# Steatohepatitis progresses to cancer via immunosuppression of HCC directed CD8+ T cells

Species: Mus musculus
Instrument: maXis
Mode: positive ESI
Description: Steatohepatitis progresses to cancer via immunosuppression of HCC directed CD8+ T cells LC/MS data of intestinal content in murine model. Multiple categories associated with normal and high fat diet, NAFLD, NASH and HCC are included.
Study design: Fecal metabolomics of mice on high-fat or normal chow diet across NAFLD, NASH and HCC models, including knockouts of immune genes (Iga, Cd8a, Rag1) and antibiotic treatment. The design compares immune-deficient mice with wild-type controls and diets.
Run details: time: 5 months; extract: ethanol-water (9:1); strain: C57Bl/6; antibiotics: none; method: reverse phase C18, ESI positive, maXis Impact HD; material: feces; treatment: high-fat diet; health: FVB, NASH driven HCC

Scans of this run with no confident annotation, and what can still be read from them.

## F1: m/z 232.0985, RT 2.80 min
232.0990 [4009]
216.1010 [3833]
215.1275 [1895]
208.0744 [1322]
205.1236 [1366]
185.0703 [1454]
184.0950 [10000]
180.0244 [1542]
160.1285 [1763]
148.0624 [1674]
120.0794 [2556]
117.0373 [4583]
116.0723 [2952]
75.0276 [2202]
Ion formula C10H18NO3S+; adduct and structure open. A better scan would help confirm this.

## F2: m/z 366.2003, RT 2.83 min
364.1672 [2744]
346.1533 [1577]
269.1870 [1642]
253.1515 [3435] C13H21N2O3+
235.1059 [8076] C12H15N2O3+
225.1566 [2397]
208.1137 [1943]
207.1116 [10000] C11H15N2O2+
173.1253 [2419]
157.1017 [1771] C12H13+
140.0708 [8726] C7H10NO2+
132.1025 [1469] C6H14NO2+
120.0808 [4558] C8H10N+
112.0752 [3132] C6H10NO+
[M+H]+ of C18H27N3O5; a weak lead is Ser-Phe-Leu, CC(C)CC(NC(=O)C(Cc1ccccc1)NC(=O)C(N)CO)C(=O)O or something close to it. Estimated probability 0.51.
Ranked candidates for C18H27N3O5 [M+H]+: Ser-Phe-Leu, CC(C)CC(NC(=O)C(Cc1ccccc1)NC(=O)C(N)CO)C(=O)O, p=0.17; Ser-Phe-Ile, CCC(C)C(NC(=O)C(Cc1ccccc1)NC(=O)C(N)CO)C(=O)O, p=0.13; other, p=0.70

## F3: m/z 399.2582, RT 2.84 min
399.2572 [3772] precursor
397.2133 [1571]
397.1667 [1498]
361.1980 [1460]
270.1753 [1442]
229.1536 [10000] C11H21N2O3+
229.1198 [1460]
171.1107 [1553] C8H15N2O2+
159.1106 [2866]
129.0989 [1996]
120.0798 [3975] C8H10N+
116.0723 [2070]
86.0989 [3567]
84.0814 [1682] C5H10N+
Likely formula C19H34N4O5 ([M+H]+, ion C19H35N4O5+). Likely class: Polypeptides. A better scan would help confirm this. Estimated probability 0.93.

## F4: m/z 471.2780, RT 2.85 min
471.2800 [10000] precursor
469.2634 [1732]
358.1982 [2344]
356.2156 [1678] C17H30N3O5+
244.1339 [1267]
243.1313 [3325] C11H19N2O4+
242.1503 [1394]
229.1516 [4636] C11H21N2O3+
227.0974 [3252] C5H15N4O6+
215.1354 [2988]
187.1051 [1710]
183.1475 [1669] C10H19N2O+
120.0802 [1458] C8H10N+
86.0978 [3560]
Best ion formula, uncertain: C22H39N4O7+. A better scan would help confirm this. Estimated probability 0.75.

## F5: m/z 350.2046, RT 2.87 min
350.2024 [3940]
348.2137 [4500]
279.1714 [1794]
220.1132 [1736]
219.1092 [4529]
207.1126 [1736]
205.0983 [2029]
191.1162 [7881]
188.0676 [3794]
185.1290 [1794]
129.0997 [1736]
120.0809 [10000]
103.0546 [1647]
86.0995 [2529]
Ion formula C18H28N3O4+; adduct and structure open. A better scan would help confirm this.

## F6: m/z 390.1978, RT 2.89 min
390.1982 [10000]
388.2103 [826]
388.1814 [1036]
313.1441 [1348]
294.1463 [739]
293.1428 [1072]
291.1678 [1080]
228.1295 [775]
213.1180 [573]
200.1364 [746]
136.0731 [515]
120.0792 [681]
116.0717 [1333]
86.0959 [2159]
Low-mass fragments fit 86.0959 C5H12N+.

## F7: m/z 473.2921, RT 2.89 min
473.2901 [7959] precursor
471.2821 [6338]
471.2415 [3347]
428.2613 [4297]
342.1979 [3623] C16H28N3O5+
243.1307 [9800]
242.1435 [3267]
231.1680 [4871] C11H23N2O3+
229.1518 [5210] C11H21N2O3+
215.1382 [5522] C10H19N2O3+
211.1408 [2712] C6H19N4O4+
131.1158 [2693]
120.0810 [3604] C8H10N+
86.0958 [10000] C5H12N+
Best ion formula, uncertain: C22H41N4O7+. A better scan would help confirm this. Estimated probability 0.57.

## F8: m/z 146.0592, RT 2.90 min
146.0589 [10000] precursor
119.0681 [825]
118.0646 [6426] C8H8N+ (CO lost)
117.0552 [974]
Ion formula C9H8NO+; adduct and structure open. Likely class: Indoles and derivatives. A better scan would help confirm this. Estimated probability 0.97.

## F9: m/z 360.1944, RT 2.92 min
360.1933 [10000] precursor
358.2689 [3552]
358.2410 [1918]
229.1527 [7725] C11H21N2O3+
229.1009 [1562] C10H17N2O2S+
227.1727 [9111] C12H23N2O2+
201.1250 [2042] C14H17O+
199.1792 [4529] C11H23N2O+
165.0928 [1527] C7H17O2S+
120.0816 [4050] C8H10N+
116.0700 [1830] C5H10NO2+
110.0720 [2185]
104.0529 [1971] C4H10NS+
86.0971 [6147] C5H12N+
Best ion formula, uncertain: C16H30N3O4S+. A better scan would help confirm this. Estimated probability 0.72.
Ranked candidates for C16H29N3O4S [M+H]+: Met-Pro-Ile, CCC(C)C(NC(=O)C1CCCN1C(=O)C(N)CCSC)C(=O)O, p=0.24; Met-Pro-Leu, CSCCC(N)C(=O)N1CCCC1C(=O)NC(CC(C)C)C(=O)O, p=0.05; other, p=0.71

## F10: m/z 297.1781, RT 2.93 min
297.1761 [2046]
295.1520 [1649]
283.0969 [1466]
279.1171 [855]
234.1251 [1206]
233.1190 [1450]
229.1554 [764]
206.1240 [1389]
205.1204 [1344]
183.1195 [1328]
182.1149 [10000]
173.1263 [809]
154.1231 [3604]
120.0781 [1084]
Best ion formula, uncertain: C15H25N2O4+. A better scan would help confirm this. Some main peaks are unassigned, so the spectrum may be mixed.

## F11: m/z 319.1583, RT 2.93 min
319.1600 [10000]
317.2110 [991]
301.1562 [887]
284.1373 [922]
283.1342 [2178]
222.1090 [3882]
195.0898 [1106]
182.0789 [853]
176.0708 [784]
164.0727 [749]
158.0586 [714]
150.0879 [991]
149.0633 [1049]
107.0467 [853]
Unknown.

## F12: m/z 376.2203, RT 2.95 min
376.2217 [6919] precursor
341.2056 [2661]
249.1607 [2130]
245.1257 [4839] C14H17N2O2+
229.1546 [7822] C11H21N2O3+
217.1313 [2800] C13H17N2O+
213.1563 [10000]
185.1658 [5625]
173.0692 [3057] C10H9N2O+
159.0892 [2338]
121.0833 [2754]
120.0794 [6553] C8H10N+
116.0692 [2939] C5H10NO2+
86.0969 [3772] C5H12N+
Likely formula C20H29N3O4 ([M+H]+, ion C20H30N3O4+). A better scan would help confirm this. Estimated probability 0.77.
Ranked candidates for C20H29N3O4 [M+H]+: Phe-Pro-Ile, CCC(C)C(NC(=O)C1CCCN1C(=O)C(N)Cc1ccccc1)C(=O)O, p=0.24; CC(C)C(NC(=O)C1CCN(C(=O)C(N)Cc2ccccc2)CC1)C(=O)O, p=0.08; other, p=0.68

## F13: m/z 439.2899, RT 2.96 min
439.2868 [9248] precursor
437.2745 [1199]
437.2114 [1059]
326.2084 [2639]
239.0851 [1479] C19H11+
229.1515 [10000]
215.1384 [1212] C10H19N2O3+
213.1601 [1033] C11H21N2O2+
211.1379 [2002] C6H19N4O4+
185.1636 [2296] C10H21N2O+
183.1472 [2079] C10H19N2O+
120.0802 [2028] C8H10N+
116.0711 [2998] C5H10NO2+
86.0978 [3508]
Best ion formula, uncertain: C22H39N4O5+. Estimated probability 0.58.

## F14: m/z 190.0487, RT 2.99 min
190.0481 [10000] precursor
176.1274 [234]
173.0421 [258]
172.0385 [588] C10H6NO2+ (H2O lost)
163.0587 [226]
162.0547 [4763] C9H8NO2+ (CO lost)
145.0421 [193]
144.0432 [2184] C9H6NO+ (CH2O2 lost)
116.0501 [806] C8H6N+ (C2H2O3 lost)
105.0748 [282]
[M+H]+ of C10H7NO3, probably Kynurenic acid, O=C(O)c1cc(=O)c2ccccc2[nH]1. Likely class: Quinolines and derivatives. Estimated probability 0.77.
Ranked candidates for C10H7NO3 [M+H]+: Kynurenic acid, O=C(O)c1cc(=O)c2ccccc2[nH]1, p=0.77; 8-hydroxy-2-quinolinecarboxylic acid, O=C(O)c1ccc2cccc(O)c2n1, p=0.05; other, p=0.18

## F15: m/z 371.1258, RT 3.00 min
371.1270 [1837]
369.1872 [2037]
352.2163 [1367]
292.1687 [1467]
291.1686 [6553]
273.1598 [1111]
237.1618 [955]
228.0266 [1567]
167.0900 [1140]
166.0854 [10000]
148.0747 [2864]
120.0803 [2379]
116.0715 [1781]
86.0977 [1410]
Losses from the precursor: SO3 to 291.1686. Low-mass fragments fit 120.0803 C8H10N+, 116.0715 C5H10NO2+.

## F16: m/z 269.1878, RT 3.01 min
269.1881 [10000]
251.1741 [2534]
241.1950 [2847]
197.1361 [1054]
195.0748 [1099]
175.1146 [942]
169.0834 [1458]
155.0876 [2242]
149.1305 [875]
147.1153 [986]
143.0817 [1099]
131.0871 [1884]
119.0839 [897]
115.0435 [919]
Best ion formula, uncertain: C19H25O+. A better scan would help confirm this.

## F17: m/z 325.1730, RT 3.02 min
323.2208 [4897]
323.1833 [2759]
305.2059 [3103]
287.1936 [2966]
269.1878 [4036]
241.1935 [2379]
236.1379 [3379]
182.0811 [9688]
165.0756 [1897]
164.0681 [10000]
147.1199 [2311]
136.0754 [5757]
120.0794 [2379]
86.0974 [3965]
Best ion formula, uncertain: C16H25N2O5+. Another ion of the same compound would help confirm this.

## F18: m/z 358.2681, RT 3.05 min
358.2644 [4854] precursor
245.1861 [3196] C12H25N2O3+
241.1518 [2634] C12H21N2O3+
229.1010 [1610]
227.1754 [9878] C12H23N2O2+
214.0480 [2000]
201.1034 [1805]
199.1772 [4390]
199.1422 [1781] C10H19N2O2+
132.1013 [2268] C6H14NO2+
117.0743 [2122]
116.0705 [10000] C5H10NO2+
87.1027 [1757]
86.0974 [9878] C5H12N+
Likely formula C18H35N3O4 ([M+H]+, ion C18H36N3O4+). A better scan would help confirm this. Estimated probability 0.92.

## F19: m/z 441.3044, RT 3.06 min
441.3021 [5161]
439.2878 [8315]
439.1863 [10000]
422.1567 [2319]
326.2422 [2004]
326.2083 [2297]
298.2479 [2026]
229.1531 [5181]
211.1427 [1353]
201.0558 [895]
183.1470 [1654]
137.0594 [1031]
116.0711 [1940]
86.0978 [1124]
Ion formula C22H41N4O5+; adduct and structure open. A better scan would help confirm this.

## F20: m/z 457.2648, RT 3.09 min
455.2347 [1707]
439.2466 [1469]
360.1893 [1567] C19H26N3O4+ (C2H11NO3 lost)
343.2030 [2717] C20H27N2O3+
342.1992 [5396] C16H28N3O5+
263.1400 [2341]
244.1387 [1370]
243.1292 [4880] C6H19N4O6+
229.1531 [1825] C11H21N2O3+
215.1367 [10000] C10H19N2O3+
199.1796 [1766] C11H23N2O+
157.0864 [1825] C8H13O3+
116.0703 [5435] C5H10NO2+
86.0993 [1250]
Best ion formula, uncertain: C21H37N4O7+. A better scan would help confirm this. Estimated probability 0.79.

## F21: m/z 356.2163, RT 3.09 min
354.1997 [5112]
354.1418 [1107]
241.1508 [1145]
227.1772 [1985]
223.1060 [1412] C11H15N2O3+
199.1789 [3379] C11H23N2O+
199.1367 [1260]
197.1262 [1584] C10H17N2O2+
149.0612 [1317]
134.0962 [10000] C9H12N+
120.0806 [1221] C8H10N+
116.0708 [8438] C5H10NO2+
110.0719 [1030]
86.0971 [4160] C5H12N+
Best ion formula, uncertain: C17H30N3O5+. Estimated probability 0.80.

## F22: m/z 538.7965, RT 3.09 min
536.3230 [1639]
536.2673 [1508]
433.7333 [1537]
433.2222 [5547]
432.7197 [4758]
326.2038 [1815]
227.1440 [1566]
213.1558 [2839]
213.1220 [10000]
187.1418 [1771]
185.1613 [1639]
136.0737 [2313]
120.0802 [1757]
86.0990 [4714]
Low-mass fragments fit 120.0802 C8H10N+.

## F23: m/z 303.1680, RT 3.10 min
303.1685 [4812] precursor
287.1293 [4006]
258.1705 [1349]
257.1285 [1273] C15H17N2O2+ (C2H6O lost)
227.1304 [1648]
209.1136 [1217]
191.1028 [1536]
181.1268 [1143]
180.1012 [10000] C10H14NO2+
173.0943 [1199] C12H13O+
145.1027 [1273]
124.0763 [1816] C7H10NO+
86.0987 [2023]
84.0804 [2041] C5H10N+
Likely formula C17H22N2O3 ([M+H]+, ion C17H23N2O3+). A better scan would help confirm this. Estimated probability 0.75.

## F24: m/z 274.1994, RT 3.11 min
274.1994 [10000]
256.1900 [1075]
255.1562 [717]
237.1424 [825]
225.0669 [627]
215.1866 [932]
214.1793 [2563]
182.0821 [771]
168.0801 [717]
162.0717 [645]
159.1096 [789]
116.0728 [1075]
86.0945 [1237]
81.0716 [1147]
Best ion formula, uncertain: C14H28NO4+.

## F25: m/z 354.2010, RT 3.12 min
354.1985 [10000] precursor
352.2046 [2111]
352.1648 [1556]
335.2116 [1450]
308.1902 [1493]
241.1147 [2068]
223.1081 [1514] C11H15N2O3+
209.1315 [1748] C16H17+
208.0267 [3284]
182.0474 [4199]
149.0580 [1791]
134.0959 [9722] C9H12N+
116.0695 [3582] C5H10NO2+
86.0972 [1833] C5H12N+
Likely formula C17H27N3O5 ([M+H]+, ion C17H28N3O5+). Likely class: Carboxylic acids and derivatives. A better scan would help confirm this. Estimated probability 0.91.
Ranked candidates for C17H27N3O5 [M+H]+: CCC(C)C(NC(=O)C1CCCN1C=O)C(=O)N1CCCC1C(=O)O (in silico), p=0.11; CC(C)CC(NC(=O)C1CCCN1C=O)C(=O)N1CCCC1C(=O)O (in silico), p=0.06; other, p=0.83

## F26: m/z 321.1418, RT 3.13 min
319.1624 [2208]
304.1195 [1687] C16H18NO5+ (NH3 lost)
303.1679 [2469]
303.1315 [3535] C16H19N2O4+ (H2O lost)
285.1238 [10000] C16H17N2O3+ (2 H2O lost)
285.0750 [1144]
276.2237 [1144]
258.1117 [1606] C15H16NO3+ (CH5NO2 lost)
257.1279 [3213] C15H17N2O2+ (CH2O2 + H2O lost)
243.1096 [1285]
229.1008 [1185]
217.1011 [1144]
215.0807 [1647] C12H11N2O2+
86.0981 [1486]
Best ion formula, uncertain: C16H21N2O5+. This spectrum alone may not be enough to confirm it. Estimated probability 0.67.
Ranked candidates for C16H20N2O5 [M+H]+: NC(Cc1cn(C2CC(O)C(CO)O2)c2ccccc12)C(=O)O (in silico), p=0.12; other, p=0.88

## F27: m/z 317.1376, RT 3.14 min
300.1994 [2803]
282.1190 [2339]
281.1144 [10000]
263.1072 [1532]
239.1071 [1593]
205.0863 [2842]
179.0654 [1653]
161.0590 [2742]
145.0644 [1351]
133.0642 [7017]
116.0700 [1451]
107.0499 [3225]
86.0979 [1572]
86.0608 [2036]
Losses from the precursor: 2 H2O to 281.1144, 3 H2O to 263.1072. Low-mass fragments fit 116.0700 C5H10NO2+, 86.0608 C4H8NO+.

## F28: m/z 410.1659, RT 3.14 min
410.1678 [10000] precursor
408.2277 [723]
391.1780 [815]
355.2124 [551]
313.1151 [2800]
267.1045 [804]
255.1143 [609]
223.1103 [597]
202.0837 [1022]
187.0903 [700]
166.0456 [1045]
129.1012 [735] C6H13N2O+
120.0832 [1561]
86.0964 [1871] C5H12N+
Likely formula C20H25N3O5 ([M+Na]+, ion C20H25N3NaO5+). Likely class: Carboxylic acids and derivatives. Another ion of the same compound would help confirm this. Estimated probability 0.88.

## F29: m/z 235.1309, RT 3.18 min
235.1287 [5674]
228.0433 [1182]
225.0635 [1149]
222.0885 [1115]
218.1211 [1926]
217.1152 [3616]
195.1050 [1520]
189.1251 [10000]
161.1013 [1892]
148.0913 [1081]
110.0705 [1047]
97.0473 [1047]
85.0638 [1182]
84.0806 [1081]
Losses from the precursor: CH2O2 to 189.1251. Low-mass fragments fit 84.0806 C5H10N+.
